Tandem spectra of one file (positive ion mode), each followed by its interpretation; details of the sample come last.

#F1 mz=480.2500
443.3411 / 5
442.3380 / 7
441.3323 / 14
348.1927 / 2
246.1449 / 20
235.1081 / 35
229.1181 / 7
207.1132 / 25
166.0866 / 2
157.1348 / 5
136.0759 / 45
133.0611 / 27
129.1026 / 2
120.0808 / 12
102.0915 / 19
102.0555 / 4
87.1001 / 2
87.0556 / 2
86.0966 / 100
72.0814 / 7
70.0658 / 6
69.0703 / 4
Low-mass fragments fit 120.0808 C8H10N+, 86.0966 C5H12N+, 72.0814 C4H10N+, 70.0658 C4H8N+. No formula scored well. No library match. tR 1.6 min.

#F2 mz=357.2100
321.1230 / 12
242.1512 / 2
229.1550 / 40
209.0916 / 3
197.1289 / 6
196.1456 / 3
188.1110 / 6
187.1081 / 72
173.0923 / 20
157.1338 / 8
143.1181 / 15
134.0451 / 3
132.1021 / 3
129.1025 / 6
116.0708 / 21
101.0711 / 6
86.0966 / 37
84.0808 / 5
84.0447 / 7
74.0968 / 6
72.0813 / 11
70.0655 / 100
Low-mass fragments fit 173.0923 C7H13N2O3+, 129.1025 C6H13N2O+, 116.0708 C5H10NO2+, 101.0711 C4H9N2O+, 86.0966 C5H12N+, 84.0808 C5H10N+, 84.0447 C4H6NO+, 74.0968 C4H12N+, 72.0813 C4H10N+, 70.0655 C4H8N+. No formula scored well. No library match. tR 1.5 min.

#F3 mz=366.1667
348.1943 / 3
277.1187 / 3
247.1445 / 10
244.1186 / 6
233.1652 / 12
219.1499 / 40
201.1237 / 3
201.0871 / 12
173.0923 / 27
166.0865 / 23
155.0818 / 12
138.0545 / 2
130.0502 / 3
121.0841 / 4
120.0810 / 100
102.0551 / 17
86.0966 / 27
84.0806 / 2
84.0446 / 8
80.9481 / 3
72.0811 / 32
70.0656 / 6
[M+H]+ of C17H23N3O6; a weak lead is Glu-Ala-Phe, CC(NC(=O)C(N)CCC(=O)O)C(=O)NC(Cc1ccccc1)C(=O)O or something close to it. tR 1.5 min.
Fragment ions: 70.0656: C4H8N+; 72.0811: C4H10N+; 84.0446: C4H6NO+; 86.0966: C5H12N+; 102.0551: C4H8NO2+; 120.0810: C8H10N+; 155.0818: C7H11N2O2+; 166.0865: C9H12NO2+; 173.0923: C7H13N2O3+ loss of C10H11NO3; 201.0871: C8H13N2O4+ loss of C9H11NO2; 219.1499: C13H19N2O+ loss of C4H5NO5; 233.1652: C14H21N2O+ loss of C3H3NO5; 244.1186: C11H18NO5+ loss of C6H6N2O; 247.1445: C14H19N2O2+ loss of C3H5NO4
Structure candidates for C17H23N3O6 [M+H]+, most likely first: Glu-Ala-Phe, CC(NC(=O)C(N)CCC(=O)O)C(=O)NC(Cc1ccccc1)C(=O)O: 0.42; none of these: 0.58

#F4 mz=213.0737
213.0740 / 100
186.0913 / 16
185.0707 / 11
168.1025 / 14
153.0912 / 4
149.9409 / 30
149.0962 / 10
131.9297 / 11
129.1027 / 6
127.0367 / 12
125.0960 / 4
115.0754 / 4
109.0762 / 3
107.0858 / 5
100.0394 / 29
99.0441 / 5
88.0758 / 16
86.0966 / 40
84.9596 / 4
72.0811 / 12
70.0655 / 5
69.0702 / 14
Low-mass fragments fit 109.0762 C6H9N2+, 70.0655 C4H8N+, 69.0702 C5H9+. No formula scored well. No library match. tR 1.6 min.

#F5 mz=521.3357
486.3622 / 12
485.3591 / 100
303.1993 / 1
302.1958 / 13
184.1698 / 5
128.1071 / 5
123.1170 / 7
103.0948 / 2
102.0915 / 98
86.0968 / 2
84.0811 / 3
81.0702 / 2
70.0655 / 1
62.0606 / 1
Precursor loses HCl to 485.3591. Low-mass fragments fit 123.1170 C9H15+. No formula scored well. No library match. tR 1.6 min.

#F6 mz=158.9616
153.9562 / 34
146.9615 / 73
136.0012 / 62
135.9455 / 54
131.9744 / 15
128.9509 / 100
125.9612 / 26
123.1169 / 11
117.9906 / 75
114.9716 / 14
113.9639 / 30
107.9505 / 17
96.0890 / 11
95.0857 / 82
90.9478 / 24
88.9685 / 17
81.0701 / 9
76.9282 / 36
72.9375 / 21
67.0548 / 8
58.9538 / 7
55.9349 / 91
Reads as inorganic or metal-containing ion. tR 1.5 min.

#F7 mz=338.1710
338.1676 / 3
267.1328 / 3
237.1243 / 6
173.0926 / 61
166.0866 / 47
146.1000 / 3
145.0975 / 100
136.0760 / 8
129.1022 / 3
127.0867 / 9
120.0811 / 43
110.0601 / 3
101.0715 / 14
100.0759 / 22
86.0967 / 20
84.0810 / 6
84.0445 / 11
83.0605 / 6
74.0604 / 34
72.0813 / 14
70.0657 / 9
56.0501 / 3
[M+H]+ of C16H23N3O5; a weak lead is Thr-Ala-Phe, CC(NC(=O)C(N)C(C)O)C(=O)NC(Cc1ccccc1)C(=O)O or something close to it. tR 1.5 min.
Fragment ions: 70.0657: C4H8N+; 72.0813: C4H10N+; 74.0604: C3H8NO+; 83.0605: C4H7N2+; 84.0445: C4H6NO+; 84.0810: C5H10N+; 86.0967: C5H12N+; 100.0759: C5H10NO+; 101.0715: C4H9N2O+; 120.0811: C8H10N+; 127.0867: C6H11N2O+; 136.0760: C8H10NO+; 145.0975: C6H13N2O2+ loss of C10H11NO3; 166.0866: C9H12NO2+ loss of C7H12N2O3; 173.0926: C7H13N2O3+ loss of C9H11NO2; 237.1243: C12H17N2O3+ loss of C4H7NO2; 338.1676: C16H24N3O5+ (precursor)
Structure candidates for C16H23N3O5 [M+H]+, most likely first: Thr-Ala-Phe, CC(NC(=O)C(N)C(C)O)C(=O)NC(Cc1ccccc1)C(=O)O: 0.27; Ala-Thr-Phe, CC(N)C(=O)NC(C(=O)NC(Cc1ccccc1)C(=O)O)C(C)O: 0.05; none of these: 0.68

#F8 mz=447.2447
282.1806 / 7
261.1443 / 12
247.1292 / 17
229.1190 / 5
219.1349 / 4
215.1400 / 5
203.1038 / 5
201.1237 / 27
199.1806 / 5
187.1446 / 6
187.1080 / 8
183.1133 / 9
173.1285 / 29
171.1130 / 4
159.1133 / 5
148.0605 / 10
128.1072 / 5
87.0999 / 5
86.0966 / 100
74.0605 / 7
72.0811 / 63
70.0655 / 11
Ion C19H35N4O8+, likely [M+H]+ of C19H34N4O8; structure open. tR 1.6 min.
Fragment ions: 70.0655: C4H8N+; 72.0811: C4H10N+; 74.0605: C3H8NO+; 86.0966: C5H12N+; 128.1072: C7H14NO+; 148.0605: C5H10NO4+; 159.1133: C7H15N2O2+; 171.1130: C8H15N2O2+; 173.1285: C8H17N2O2+; 183.1133: C9H15N2O2+; 187.1080: C8H15N2O3+; 187.1446: C9H19N2O2+; 199.1806: C11H23N2O+; 201.1237: C9H17N2O3+; 203.1038: C8H15N2O4+; 215.1400: C10H19N2O3+; 219.1349: C9H19N2O4+; 229.1190: C10H17N2O4+; 247.1292: C10H19N2O5+; 261.1443: C11H21N2O5+ loss of C8H14N2O3; 282.1806: C14H24N3O3+ loss of C5H11NO5

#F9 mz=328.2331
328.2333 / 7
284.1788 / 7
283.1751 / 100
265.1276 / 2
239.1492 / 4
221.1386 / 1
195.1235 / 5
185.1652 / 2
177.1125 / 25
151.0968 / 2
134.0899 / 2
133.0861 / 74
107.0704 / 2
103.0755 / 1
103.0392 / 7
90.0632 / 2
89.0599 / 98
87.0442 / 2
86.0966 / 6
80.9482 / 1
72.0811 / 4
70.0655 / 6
Tentatively CCOCCOCCOCCOCCOCCOCCO (C14H30O7, [M+NH4]+). tR 1.5 min.
Fragment ions: 89.0599: C4H9O2+; 103.0392: C4H7O3+; 133.0861: C6H13O3+ loss of C8H21NO4; 177.1125: C8H17O4+ loss of C6H17NO3; 195.1235: C8H19O5+ loss of C6H15NO2; 239.1492: C10H23O6+ loss of C4H11NO; 283.1751: C12H27O7+ loss of C2H7N; 328.2333: C14H34NO7+ (precursor)
Structure candidates for C14H30O7 [M+NH4]+, most likely first: CCOCCOCCOCCOCCOCCOCCO: 0.62; none of these: 0.38

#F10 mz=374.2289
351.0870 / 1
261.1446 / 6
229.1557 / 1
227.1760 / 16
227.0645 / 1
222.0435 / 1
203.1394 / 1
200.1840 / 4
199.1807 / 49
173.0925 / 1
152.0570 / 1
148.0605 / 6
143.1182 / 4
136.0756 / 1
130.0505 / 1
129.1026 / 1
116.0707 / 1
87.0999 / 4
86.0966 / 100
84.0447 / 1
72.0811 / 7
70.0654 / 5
[M+H]+ of C17H31N3O6; a weak lead is Ile-Ile-Glu, CCC(C)C(N)C(=O)NC(C(=O)NC(CCC(=O)O)C(=O)O)C(C)CC or something close to it. tR 1.4 min.
Fragment ions: 70.0654: C4H8N+; 72.0811: C4H10N+; 86.0966: C5H12N+; 148.0605: C5H10NO4+; 199.1807: C11H23N2O+ loss of C6H9NO5; 227.1760: C12H23N2O2+ loss of C5H9NO4; 261.1446: C11H21N2O5+ loss of C6H11NO
Structure candidates for C17H31N3O6 [M+H]+, most likely first: Ile-Ile-Glu, CCC(C)C(N)C(=O)NC(C(=O)NC(CCC(=O)O)C(=O)O)C(C)CC: 0.16; Leu-Leu-Glu, CC(C)CC(N)C(=O)NC(CC(C)C)C(=O)NC(CCC(=O)O)C(=O)O: 0.10; Ile-Leu-Glu, CCC(C)C(N)C(=O)NC(CC(C)C)C(=O)NC(CCC(=O)O)C(=O)O: 0.07; Leu-Ile-Glu, CCC(C)C(NC(=O)C(N)CC(C)C)C(=O)NC(CCC(=O)O)C(=O)O: 0.05; none of these: 0.62

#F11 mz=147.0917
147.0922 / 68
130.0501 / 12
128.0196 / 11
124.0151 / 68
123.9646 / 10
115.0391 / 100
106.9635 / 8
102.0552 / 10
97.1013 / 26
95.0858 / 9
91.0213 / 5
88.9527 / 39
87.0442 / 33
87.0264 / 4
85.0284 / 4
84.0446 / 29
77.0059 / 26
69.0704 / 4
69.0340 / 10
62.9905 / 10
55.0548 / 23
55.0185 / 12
Low-mass fragments fit 97.1013 C7H13+, 55.0548 C4H7+. No formula scored well. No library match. tR 1.6 min.

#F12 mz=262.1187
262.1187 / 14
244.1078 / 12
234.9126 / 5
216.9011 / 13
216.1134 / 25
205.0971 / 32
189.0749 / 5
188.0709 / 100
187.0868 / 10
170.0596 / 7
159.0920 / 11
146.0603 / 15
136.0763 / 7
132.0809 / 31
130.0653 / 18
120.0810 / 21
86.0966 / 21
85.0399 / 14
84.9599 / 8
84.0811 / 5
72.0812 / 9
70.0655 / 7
[M+H]+ of C13H15N3O3; a weak lead is Glycyl-tryptophan, NCC(=O)NC(Cc1c[nH]c2ccccc12)C(=O)O or something close to it. tR 1.5 min.
Fragment ions: 70.0655: C4H8N+ loss of C9H8N2O3; 72.0812: C4H10N+ loss of C9H6N2O3; 84.0811: C5H10N+ loss of C8H6N2O3; 85.0399: C3H5N2O+ loss of C10H11NO2; 86.0966: C5H12N+ loss of C8H4N2O3; 120.0810: C8H10N+ loss of C5H6N2O3; 130.0653: C9H8N+ loss of C4H8N2O3; 132.0809: C9H10N+ loss of C4H6N2O3; 136.0763: C8H10NO+ loss of C5H6N2O2; 146.0603: C9H8NO+ loss of C4H8N2O2; 159.0920: C10H11N2+ loss of C3H5NO3; 170.0596: C11H8NO+ loss of C2H8N2O2; 187.0868: C11H11N2O+ loss of C2H5NO2; 188.0709: C11H10NO2+ loss of C2H6N2O; 205.0971: C11H13N2O2+ loss of C2H3NO; 216.1134: C12H14N3O+ loss of CH2O2; 244.1078: C13H14N3O2+ loss of H2O; 262.1187: C13H16N3O3+ (precursor)
Structure candidates for C13H15N3O3 [M+H]+, most likely first: Glycyl-tryptophan, NCC(=O)NC(Cc1c[nH]c2ccccc12)C(=O)O: 0.65; none of these: 0.35

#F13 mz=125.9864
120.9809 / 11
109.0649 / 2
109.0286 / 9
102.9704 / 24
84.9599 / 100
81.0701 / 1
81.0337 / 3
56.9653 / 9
Probably not a sample metabolite as such: calcium adduct ion, CaC3H4NO2+. tR 1.5 min.

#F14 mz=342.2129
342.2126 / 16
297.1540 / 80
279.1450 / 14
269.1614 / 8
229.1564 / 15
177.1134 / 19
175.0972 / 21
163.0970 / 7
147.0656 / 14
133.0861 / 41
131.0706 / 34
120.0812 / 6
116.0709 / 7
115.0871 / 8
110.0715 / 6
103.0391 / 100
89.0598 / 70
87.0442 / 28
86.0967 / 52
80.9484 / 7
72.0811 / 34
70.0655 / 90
Best ion formula, uncertain: C14H32NO8+. tR 1.5 min.
Fragment ions: 87.0442: C4H7O2+; 89.0598: C4H9O2+; 103.0391: C4H7O3+; 131.0706: C6H11O3+; 133.0861: C6H13O3+; 147.0656: C6H11O4+ loss of C8H21NO4; 163.0970: C7H15O4+ loss of C7H17NO4; 175.0972: C8H15O4+ loss of C6H17NO4; 177.1134: C8H17O4+ loss of C6H15NO4; 269.1614: C11H25O7+ loss of C3H7NO; 279.1450: C12H23O7+ loss of C2H9NO; 297.1540: C12H25O8+ loss of C2H7N; 342.2126: C14H32NO8+ (precursor)

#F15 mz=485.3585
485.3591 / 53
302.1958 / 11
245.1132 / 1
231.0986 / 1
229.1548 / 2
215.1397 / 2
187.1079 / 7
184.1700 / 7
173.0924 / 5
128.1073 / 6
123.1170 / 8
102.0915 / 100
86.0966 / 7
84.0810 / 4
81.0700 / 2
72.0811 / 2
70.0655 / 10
[M+H]+ of C26H48N2O6, probably CC1(C)CC(OC(=O)CCC(=O)OC2CC(C)(C)N(CCO)C(C)(C)C2)CC(C)(C)N1CCO. Class: Piperidines. tR 1.6 min.
Fragment ions: 70.0655: C4H8N+; 84.0810: C5H10N+ tetrahydropyridinium (piperidine type); 86.0966: C5H12N+; 102.0915: C5H12NO+; 123.1170: C9H15+; 128.1073: C7H14NO+; 173.0924: C7H13N2O3+; 184.1700: C11H22NO+ (*C1CC(C)(C)N(CCO)C(C)(C)C1); 187.1079: C8H15N2O3+; 302.1958: C15H28NO5+ (*OC(=O)CCC(=O)OC1CC(C)(C)N(CCO)C(C)(C)C1); 485.3591: C26H49N2O6+ (precursor)
Structure candidates for C26H48N2O6 [M+H]+, most likely first: CC1(C)CC(OC(=O)CCC(=O)OC2CC(C)(C)N(CCO)C(C)(C)C2)CC(C)(C)N1CCO: 0.71; CCON1C(C)(C)CC(OC(=O)CCC(=O)OC2CC(C)(C)N(OCC)C(C)(C)C2)CC1(C)C: 0.04; none of these: 0.25

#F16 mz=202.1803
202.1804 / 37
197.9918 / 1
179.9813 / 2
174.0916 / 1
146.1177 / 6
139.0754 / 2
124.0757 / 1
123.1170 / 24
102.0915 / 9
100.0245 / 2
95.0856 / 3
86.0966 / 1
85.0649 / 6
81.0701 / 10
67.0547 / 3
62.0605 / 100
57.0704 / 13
[M+H]+ of C11H23NO2, probably 4-Hydroxy-1-(2-hydroxyethyl)-2,2,6,6-tetramethylpiperidine, CC1(C)CC(O)CC(C)(C)N1CCO. tR 1.5 min.
Fragment ions: 57.0704: C4H9+ loss of C7H15NO2; 62.0605: C2H8NO+ loss of C9H16O; 81.0701: C6H9+ loss of C5H15NO2; 85.0649: C5H9O+ loss of C6H15NO; 102.0915: C5H12NO+ loss of C6H12O; 123.1170: C9H15+ loss of C2H9NO2; 146.1177: C7H16NO2+ loss of C4H8; 202.1804: C11H24NO2+ (precursor)
Structure candidates for C11H23NO2 [M+H]+, most likely first: 4-Hydroxy-1-(2-hydroxyethyl)-2,2,6,6-tetramethylpiperidine, CC1(C)CC(O)CC(C)(C)N1CCO: 0.85; none of these: 0.15

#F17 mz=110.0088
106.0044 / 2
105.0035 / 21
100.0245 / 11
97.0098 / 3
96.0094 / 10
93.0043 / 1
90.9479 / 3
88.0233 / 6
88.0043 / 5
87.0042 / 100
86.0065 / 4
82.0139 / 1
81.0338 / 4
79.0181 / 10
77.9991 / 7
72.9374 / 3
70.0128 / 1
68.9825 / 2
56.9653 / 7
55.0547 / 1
Probably not a sample metabolite as such: magnesium adduct ion, MgC3H4NO2+. tR 1.5 min.

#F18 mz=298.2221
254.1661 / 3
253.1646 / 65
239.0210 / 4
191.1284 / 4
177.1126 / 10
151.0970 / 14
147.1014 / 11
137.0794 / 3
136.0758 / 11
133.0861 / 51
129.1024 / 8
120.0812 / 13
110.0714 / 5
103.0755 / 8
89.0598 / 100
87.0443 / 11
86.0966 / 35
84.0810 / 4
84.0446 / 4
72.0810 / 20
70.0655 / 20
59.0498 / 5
Best ion formula, uncertain: C13H32NO6+. This scan alone may not settle the call. tR 1.6 min.
Fragment ions: 59.0498: C3H7O+; 87.0443: C4H7O2+; 89.0598: C4H9O2+; 103.0755: C5H11O2+ loss of C8H21NO4; 133.0861: C6H13O3+ loss of C7H19NO3; 147.1014: C7H15O3+ loss of C6H17NO3; 151.0970: C6H15O4+ loss of C7H17NO2; 253.1646: C11H25O6+ loss of C2H7N

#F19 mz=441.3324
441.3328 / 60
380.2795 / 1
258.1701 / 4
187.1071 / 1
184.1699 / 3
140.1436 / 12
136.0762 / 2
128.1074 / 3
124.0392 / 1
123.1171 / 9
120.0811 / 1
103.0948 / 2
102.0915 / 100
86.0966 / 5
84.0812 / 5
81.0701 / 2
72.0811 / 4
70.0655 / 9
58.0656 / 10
Ion C24H45N2O5+, likely [M+H]+ of C24H44N2O5; structure open. tR 1.6 min.
Fragment ions: 58.0656: C3H8N+; 70.0655: C4H8N+; 84.0812: C5H10N+; 86.0966: C5H12N+; 102.0915: C5H12NO+; 123.1171: C9H15+; 140.1436: C9H18N+; 441.3328: C24H45N2O5+ (precursor)
Structure candidates for C24H44N2O5 [M+H]+, most likely first: CC1(C)CC(OC(=O)CCC(=O)OC2CC(C)(C)N(CCO)C(C)(C)C2)CC(C)(C)N1 (in silico): 0.16; none of these: 0.84

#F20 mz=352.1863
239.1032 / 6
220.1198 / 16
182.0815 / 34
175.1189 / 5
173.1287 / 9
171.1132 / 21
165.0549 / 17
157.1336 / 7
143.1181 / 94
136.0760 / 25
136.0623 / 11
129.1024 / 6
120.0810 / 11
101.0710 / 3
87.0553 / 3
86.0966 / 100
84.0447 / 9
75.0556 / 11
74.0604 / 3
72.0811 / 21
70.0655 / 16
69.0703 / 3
[M+H]+ of C17H25N3O5; a weak lead is Gly-Ile-Tyr, CCC(C)C(NC(=O)CN)C(=O)NC(Cc1ccc(O)cc1)C(=O)O or something close to it. tR 1.6 min.
Fragment ions: 70.0655: C4H8N+; 72.0811: C4H10N+; 75.0556: C2H7N2O+; 84.0447: C4H6NO+; 86.0966: C5H12N+; 120.0810: C8H10N+; 129.1024: C6H13N2O+; 136.0623: C7H8N2O+•; 136.0760: C8H10NO+; 143.1181: C7H15N2O+; 157.1336: C8H17N2O+ loss of C9H9NO4; 165.0549: C9H9O3+ loss of C8H17N3O2; 171.1132: C8H15N2O2+ loss of C9H11NO3; 173.1287: C8H17N2O2+ loss of C9H9NO3; 182.0815: C9H12NO3+ loss of C8H14N2O2; 220.1198: C12H16N2O2+•; 239.1032: C11H15N2O4+ loss of C6H11NO
Structure candidates for C17H25N3O5 [M+H]+, most likely first: Gly-Leu-Tyr, CC(C)CC(NC(=O)CN)C(=O)NC(Cc1ccc(O)cc1)C(=O)O: 0.07; Gly-Ile-Tyr, CCC(C)C(NC(=O)CN)C(=O)NC(Cc1ccc(O)cc1)C(=O)O: 0.06; Ile-Gly-Tyr, CCC(C)C(N)C(=O)NCC(=O)NC(Cc1ccc(O)cc1)C(=O)O: 0.06; Leu-Gly-Tyr, CC(C)CC(N)C(=O)NCC(=O)NC(Cc1ccc(O)cc1)C(=O)O: 0.05; none of these: 0.76

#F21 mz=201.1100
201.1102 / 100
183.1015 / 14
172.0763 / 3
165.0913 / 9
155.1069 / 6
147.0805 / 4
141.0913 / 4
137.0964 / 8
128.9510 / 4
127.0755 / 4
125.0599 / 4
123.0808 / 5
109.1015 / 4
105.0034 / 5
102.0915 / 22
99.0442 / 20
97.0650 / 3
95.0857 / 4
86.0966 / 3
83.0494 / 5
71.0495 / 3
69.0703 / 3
No formula scored well. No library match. tR 1.5 min.

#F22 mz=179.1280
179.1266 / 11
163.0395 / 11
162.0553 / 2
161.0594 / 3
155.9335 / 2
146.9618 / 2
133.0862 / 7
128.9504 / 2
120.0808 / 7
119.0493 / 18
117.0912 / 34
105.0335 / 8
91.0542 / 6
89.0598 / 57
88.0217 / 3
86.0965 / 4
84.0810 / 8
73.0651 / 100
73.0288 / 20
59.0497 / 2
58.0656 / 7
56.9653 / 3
[M+H]+ of C8H18O4; a weak lead is 2-[2-(2-Ethoxyethoxy)ethoxy]ethanol, CCOCCOCCOCCO or something close to it. tR 1.5 min.
Fragment ions: 73.0288: C3H5O2+ loss of C5H14O2; 73.0651: C4H9O+ loss of C4H10O3; 89.0598: C4H9O2+ loss of C4H10O2; 91.0542: C7H7+ loss of CH12O4; 117.0912: C6H13O2+ loss of C2H6O2; 133.0862: C6H13O3+ loss of C2H6O; 179.1266: C8H19O4+ (precursor)
Structure candidates for C8H18O4 [M+H]+, most likely first: 2-[2-(2-Ethoxyethoxy)ethoxy]ethanol, CCOCCOCCOCCO: 0.41; none of these: 0.59

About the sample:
Source given for the study: environmental samples
MS platform: Q Exactive
Preparation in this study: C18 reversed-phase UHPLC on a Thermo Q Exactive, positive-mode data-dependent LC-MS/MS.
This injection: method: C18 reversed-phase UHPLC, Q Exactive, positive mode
Data set: EMP 500 Metabolomics
